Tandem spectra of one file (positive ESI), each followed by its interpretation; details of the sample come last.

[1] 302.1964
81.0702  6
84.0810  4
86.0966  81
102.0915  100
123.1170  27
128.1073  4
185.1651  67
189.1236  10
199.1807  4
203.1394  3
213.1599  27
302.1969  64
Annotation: Tentative composition C15H28NO5+. Retention time: 2.1 min.
Annotated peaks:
302.1969 = C15H28NO5+ (precursor)
123.1170 = C9H15+
102.0915 = C5H12NO+
86.0966 = C5H12N+
84.0810 = C5H10N+
81.0702 = C6H9+
Ranked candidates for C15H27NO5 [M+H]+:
CC1(C)CC(OC(=O)CCC(=O)O)CC(C)(C)N1CCO (0.18)
CCON1C(C)(C)CC(OC(=O)CCC(=O)O)CC1(C)C (0.05)
none of these (0.77)

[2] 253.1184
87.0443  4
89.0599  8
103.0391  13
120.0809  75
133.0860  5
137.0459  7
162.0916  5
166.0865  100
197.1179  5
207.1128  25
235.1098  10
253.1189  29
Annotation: Likely Ser-phe, NC(CO)C(=O)NC(Cc1ccccc1)C(=O)O or a close isomer (C12H16N2O4, [M+H]+). Likely class: Carboxylic acids and derivatives. Retention time: 2.1 min.
Annotated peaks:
253.1189 = C12H17N2O4+ (precursor)
207.1128 = C11H15N2O2+ (CH2O2 lost)
197.1179 = C11H17O3+ (CN2O lost)
166.0865 = C9H12NO2+ (C3H5NO2 lost)
162.0916 = C10H12NO+ (C2H5NO3 lost)
120.0809 = C8H10N+
103.0391 = C4H7O3+
89.0599 = C4H9O2+
Ranked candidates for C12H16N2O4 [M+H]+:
Ser-phe, NC(CO)C(=O)NC(Cc1ccccc1)C(=O)O (0.89)
none of these (0.11)

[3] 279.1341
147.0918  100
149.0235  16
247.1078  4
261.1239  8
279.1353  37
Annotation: Likely alpha-ribazole, Cc1cc2ncn(C3OC(CO)C(O)C3O)c2cc1C (C14H18N2O4, [M+H]+). Likely class: Nucleoside and nucleotide analogues. Retention time: 2.5 min.
Annotated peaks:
279.1353 = C14H19N2O4+ (precursor)
261.1239 = C14H17N2O3+ (H2O lost)
247.1078 = C13H15N2O3+ (CH4O lost)
149.0235 = C8H5O3+
147.0918 = C9H11N2+ (piece *n1cnc2cc(C)c(C)cc21)
Ranked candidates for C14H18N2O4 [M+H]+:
alpha-ribazole, Cc1cc2ncn(C3OC(CO)C(O)C3O)c2cc1C (0.80)
none of these (0.20)

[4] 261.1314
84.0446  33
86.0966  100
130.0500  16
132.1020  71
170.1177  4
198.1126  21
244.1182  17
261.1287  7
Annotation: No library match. Formula: undetermined. Low-mass fragments fit 132.1020 C6H14NO2+, 86.0966 C5H12N+, 84.0446 C4H6NO+. Commonly read as 86.0966 (leucine or isoleucine immonium), 84.0446 (glutamate or glutamine fragment), though other structures fit. Retention time: 2.4 min.

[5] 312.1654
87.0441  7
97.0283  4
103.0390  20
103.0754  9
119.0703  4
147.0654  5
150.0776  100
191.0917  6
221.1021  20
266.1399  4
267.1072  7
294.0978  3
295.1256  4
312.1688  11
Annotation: Tentative composition C12H26NO8+. The call may need more than this one scan. Much of the strong signal is not assigned to this ion. Retention time: 2.5 min.

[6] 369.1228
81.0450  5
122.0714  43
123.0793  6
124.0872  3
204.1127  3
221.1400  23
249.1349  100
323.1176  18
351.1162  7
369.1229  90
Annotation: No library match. Tentative formulas, best first: C15H21N4O5S+ (score 0.61, explains 81%). The first would be C15H20N4O5S as [M+H]+. Assuming C15H21N4O5S+: fragment formulas: 323.1176 C14H19N4O3S+, 249.1349 C12H17N4O2+, 221.1400 C11H17N4O+, 122.0714 C6H8N3+, 81.0450 C4H5N2+. Neutral losses: CH2O2 to 323.1176. Retention time: 2.1 min.

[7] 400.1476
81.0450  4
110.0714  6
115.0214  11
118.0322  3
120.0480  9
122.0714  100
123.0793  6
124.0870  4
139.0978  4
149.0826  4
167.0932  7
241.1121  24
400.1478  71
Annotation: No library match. Formula: undetermined. Low-mass fragments fit 167.0932 C7H11N4O+, 122.0714 C6H8N3+, 110.0714 C5H8N3+. Retention time: 2.4 min.

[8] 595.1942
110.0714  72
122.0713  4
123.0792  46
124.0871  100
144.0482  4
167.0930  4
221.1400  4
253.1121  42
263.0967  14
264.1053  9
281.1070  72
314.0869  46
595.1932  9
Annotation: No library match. Formula: undetermined. Low-mass fragments fit 124.0871 C6H10N3+, 110.0714 C5H8N3+. Commonly read as 110.0714 (histidine immonium), though other structures fit. Retention time: 2.2 min.

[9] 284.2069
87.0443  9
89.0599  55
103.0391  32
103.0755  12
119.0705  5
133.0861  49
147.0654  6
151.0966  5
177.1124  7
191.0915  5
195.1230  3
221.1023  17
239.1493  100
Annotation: C12H30NO6+; most likely C12H26O6 as [M+NH4]+. No structure assigned. Retention time: 2.4 min.
Annotated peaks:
239.1493 = C10H23O6+ (C2H7N lost)
151.0966 = C6H15O4+
147.0654 = C6H11O4+
119.0705 = C5H11O3+
103.0755 = C5H11O2+
103.0391 = C4H7O3+
89.0599 = C4H9O2+
87.0443 = C4H7O2+

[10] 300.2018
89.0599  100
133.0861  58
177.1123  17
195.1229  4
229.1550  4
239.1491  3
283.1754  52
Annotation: Likely Hexaethylene glycol, OCCOCCOCCOCCOCCOCCO (C12H26O7, [M+NH4]+). Retention time: 2.4 min.
Annotated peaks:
283.1754 = C12H27O7+ (NH3 lost)
89.0599 = C4H9O2+ (piece *CCOCCO)
Ranked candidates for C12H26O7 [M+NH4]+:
Hexaethylene glycol, OCCOCCOCCOCCOCCOCCO (0.74)
none of these (0.26)

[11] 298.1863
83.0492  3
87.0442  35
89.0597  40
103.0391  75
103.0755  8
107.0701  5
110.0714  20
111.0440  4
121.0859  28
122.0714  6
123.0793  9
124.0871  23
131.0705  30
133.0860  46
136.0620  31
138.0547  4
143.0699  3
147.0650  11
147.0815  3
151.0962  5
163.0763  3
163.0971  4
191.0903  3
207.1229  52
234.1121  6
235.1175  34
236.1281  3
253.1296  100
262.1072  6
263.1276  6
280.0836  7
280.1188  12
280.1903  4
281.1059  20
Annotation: C12H28NO7+; most likely C12H24O7 as [M+NH4]+. No structure assigned. Retention time: 2.5 min.
Annotated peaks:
235.1175 = C10H19O6+ (C2H9NO lost)
207.1229 = C9H19O5+ (C3H9NO2 lost)
163.0971 = C7H15O4+
151.0962 = C6H15O4+
147.0650 = C6H11O4+
131.0705 = C6H11O3+
111.0440 = C6H7O2+
107.0701 = C4H11O3+
103.0755 = C5H11O2+
103.0391 = C4H7O3+
89.0597 = C4H9O2+
87.0442 = C4H7O2+
Ranked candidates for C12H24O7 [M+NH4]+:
CCOC(=O)COCCOCCOCCOCCO (0.26)
none of these (0.74)

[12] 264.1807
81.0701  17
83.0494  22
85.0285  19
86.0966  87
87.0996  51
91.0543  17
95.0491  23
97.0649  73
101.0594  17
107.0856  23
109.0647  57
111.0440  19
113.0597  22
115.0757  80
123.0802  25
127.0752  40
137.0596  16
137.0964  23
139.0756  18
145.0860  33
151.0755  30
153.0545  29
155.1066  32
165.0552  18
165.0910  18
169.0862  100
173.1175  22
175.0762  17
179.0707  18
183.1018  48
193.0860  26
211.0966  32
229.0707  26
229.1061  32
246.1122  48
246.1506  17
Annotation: Tentative composition C12H26NO5+. Retention time: 2.4 min.
Annotated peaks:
183.1018 = C10H15O3+ (C2H11NO2 lost)
173.1175 = C9H17O3+ (C3H9NO2 lost)
169.0862 = C9H13O3+ (C3H13NO2 lost)
165.0910 = C10H13O2+ (C2H13NO3 lost)
155.1066 = C9H15O2+
151.0755 = C9H11O2+
145.0860 = C7H13O3+
139.0756 = C8H11O2+
137.0596 = C8H9O2+
127.0752 = C7H11O2+
115.0757 = C6H11O2+
113.0597 = C6H9O2+
111.0440 = C6H7O2+
109.0647 = C7H9O+
107.0856 = C8H11+
101.0594 = C5H9O2+
97.0649 = C6H9O+
95.0491 = C6H7O+
91.0543 = C7H7+
85.0285 = C4H5O2+
83.0494 = C5H7O+
81.0701 = C6H9+

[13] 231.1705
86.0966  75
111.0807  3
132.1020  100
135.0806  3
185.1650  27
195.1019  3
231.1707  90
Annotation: C11H23N2O3+; most likely C11H22N2O3 as [M+H]+. No structure assigned. Likely class: Carboxylic acids and derivatives. Retention time: 2.5 min.
Annotated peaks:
231.1707 = C11H23N2O3+ (precursor)
185.1650 = C10H21N2O+ (CH2O2 lost)
132.1020 = C6H14NO2+ (C5H9NO lost)
86.0966 = C5H12N+
Ranked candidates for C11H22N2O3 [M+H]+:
Valylleucine, CC(C)CC(NC(=O)C(N)C(C)C)C(=O)O (0.25)
ValylIsoleucine, CCC(C)C(NC(=O)C(N)C(C)C)C(=O)O (0.11)
Leucylvaline, CC(C)CC(N)C(=O)NC(C(=O)O)C(C)C (0.04)
none of these (0.60)

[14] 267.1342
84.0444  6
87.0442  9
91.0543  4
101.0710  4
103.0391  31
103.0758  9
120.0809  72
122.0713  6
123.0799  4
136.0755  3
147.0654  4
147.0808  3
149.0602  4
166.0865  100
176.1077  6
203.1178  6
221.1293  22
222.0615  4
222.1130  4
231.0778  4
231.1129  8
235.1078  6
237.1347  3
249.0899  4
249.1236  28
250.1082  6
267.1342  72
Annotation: Likely H-Thr-Phe-OH, CC(O)C(N)C(=O)NC(Cc1ccccc1)C(=O)O or a close isomer (C13H18N2O4, [M+H]+). Retention time: 2.3 min.
Annotated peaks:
267.1342 = C13H19N2O4+ (precursor)
250.1082 = C13H16NO4+ (NH3 lost)
249.1236 = C13H17N2O3+ (H2O lost)
235.1078 = C12H15N2O3+ (CH4O lost)
231.1129 = C13H15N2O2+ (2 H2O lost)
221.1293 = C12H17N2O2+ (CH2O2 lost)
203.1178 = C12H15N2O+ (CH2O2 + H2O lost)
176.1077 = C11H14NO+ (C2H5NO3 lost)
166.0865 = C9H12NO2+
120.0809 = C8H10N+
103.0758 = C5H11O2+
103.0391 = C4H7O3+
101.0710 = C4H9N2O+
87.0442 = C4H7O2+
84.0444 = C4H6NO+
Ranked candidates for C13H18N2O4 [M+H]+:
H-Thr-Phe-OH, CC(O)C(N)C(=O)NC(Cc1ccccc1)C(=O)O (0.81)
none of these (0.19)

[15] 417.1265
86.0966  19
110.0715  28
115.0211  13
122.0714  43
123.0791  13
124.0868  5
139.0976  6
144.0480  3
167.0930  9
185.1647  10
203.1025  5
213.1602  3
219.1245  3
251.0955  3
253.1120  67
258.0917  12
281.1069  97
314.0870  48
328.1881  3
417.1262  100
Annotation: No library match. Tentative formulas, best first: C16H25N4O5S2+ (score 0.16, explains 96%). Low-mass fragments fit 167.0930 C7H11N4O+, 139.0976 C6H11N4+, 122.0714 C6H8N3+, 110.0715 C5H8N3+, 86.0966 C5H12N+. Commonly read as 110.0715 (histidine immonium), 86.0966 (leucine or isoleucine immonium), though other structures fit. Retention time: 2.2 min.

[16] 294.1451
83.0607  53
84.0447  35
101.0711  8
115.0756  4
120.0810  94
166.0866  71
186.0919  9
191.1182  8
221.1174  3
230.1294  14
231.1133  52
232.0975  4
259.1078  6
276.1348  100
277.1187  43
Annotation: [M+H]+ of C14H19N3O4; a weak lead is Gln-Phe, NC(=O)CCC(N)C(=O)NC(Cc1ccccc1)C(=O)O or something close to it. Likely class: Carboxylic acids and derivatives. Retention time: 2.3 min.
Annotated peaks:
277.1187 = C14H17N2O4+ (NH3 lost)
276.1348 = C14H18N3O3+ (H2O lost)
259.1078 = C14H15N2O3+ (H2O + NH3 lost)
232.0975 = C13H14NO3+ (CH6N2O lost)
231.1133 = C13H15N2O2+ (CH5NO2 lost)
230.1294 = C13H16N3O+ (CH2O2 + H2O lost)
191.1182 = C11H15N2O+
186.0919 = C12H12NO+
166.0866 = C9H12NO2+
120.0810 = C8H10N+
115.0756 = C6H11O2+
101.0711 = C4H9N2O+
84.0447 = C4H6NO+
83.0607 = C4H7N2+
Ranked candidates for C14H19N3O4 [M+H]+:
Gln-Phe, NC(=O)CCC(N)C(=O)NC(Cc1ccccc1)C(=O)O (0.68)
none of these (0.32)

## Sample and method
Organism: Pseudo-nitzschia cuspidata
Acquired on: Q Exactive
Treatment: jasmonic acid
Method: Q Exactive
Study: 220420 PcuspJA EnvMetabOrbi
